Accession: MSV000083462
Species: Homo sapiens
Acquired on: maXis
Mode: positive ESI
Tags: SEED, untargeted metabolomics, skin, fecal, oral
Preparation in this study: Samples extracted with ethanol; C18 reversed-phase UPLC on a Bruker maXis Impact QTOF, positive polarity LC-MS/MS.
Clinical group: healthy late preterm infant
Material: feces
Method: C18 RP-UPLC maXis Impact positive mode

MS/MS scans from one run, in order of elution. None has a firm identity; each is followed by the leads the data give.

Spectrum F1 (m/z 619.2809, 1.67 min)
(136.0778,0.203) (C8H10NO+)
(295.1702,0.263) (C20H23O2+)
(297.1491,0.292)
(373.1818,1.000) (C13H29N2O10+)
(374.1841,0.241)
(393.9772,0.130)
(403.1922,0.239) (C14H31N2O11+)
(421.2047,0.304)
(439.2151,0.257)
(455.9951,0.116)
(476.0058,0.119)
(477.9974,0.249)
(540.0148,0.735)
(558.0236,0.244)
Result: Tentative composition C27H43N2O14+. A better scan would help confirm this. Estimated probability 0.69.

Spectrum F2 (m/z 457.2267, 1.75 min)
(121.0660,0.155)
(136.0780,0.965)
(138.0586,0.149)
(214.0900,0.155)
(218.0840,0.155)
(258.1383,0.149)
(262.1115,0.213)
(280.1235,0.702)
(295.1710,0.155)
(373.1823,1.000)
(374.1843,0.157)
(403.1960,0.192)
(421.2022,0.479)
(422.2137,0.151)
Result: Neutral losses: 2 H2O to 421.2022, 3 H2O to 403.1960, C6H10O5 to 295.1710.

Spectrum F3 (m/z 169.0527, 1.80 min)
(68.9982,0.156) (C3HO2+ loss of C5H8O2)
(81.0366,0.054)
(84.9616,0.048)
(96.0240,0.045)
(111.0093,1.000) (C5H3O3+ loss of C3H6O)
(112.0153,0.056)
(124.0143,0.049)
(126.0340,0.311)
(141.0568,0.396) (C7H9O3+ loss of CO)
(154.0285,0.032)
Result: Tentatively 2,6-Dimethoxyquinone, COC1=CC(=O)C=C(OC)C1=O (C8H8O4, [M+H]+). Likely class: Organooxygen compounds. Estimated probability 0.60.
Candidates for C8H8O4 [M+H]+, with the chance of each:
- 2,6-Dimethoxyquinone, COC1=CC(=O)C=C(OC)C1=O (0.60)
- 2,5-Dimethoxy-1,4-benzoquinone, COC1=CC(=O)C(OC)=CC1=O (0.14)
- 4,5-dimethoxycyclohexa-3,5-diene-1,2-dione, COC1=CC(=O)C(=O)C=C1OC (0.05)
- 3,5-dimethoxycyclohexa-3,5-diene-1,2-dione, COC1=CC(=O)C(=O)C(OC)=C1 (0.04)
- not listed (0.17)
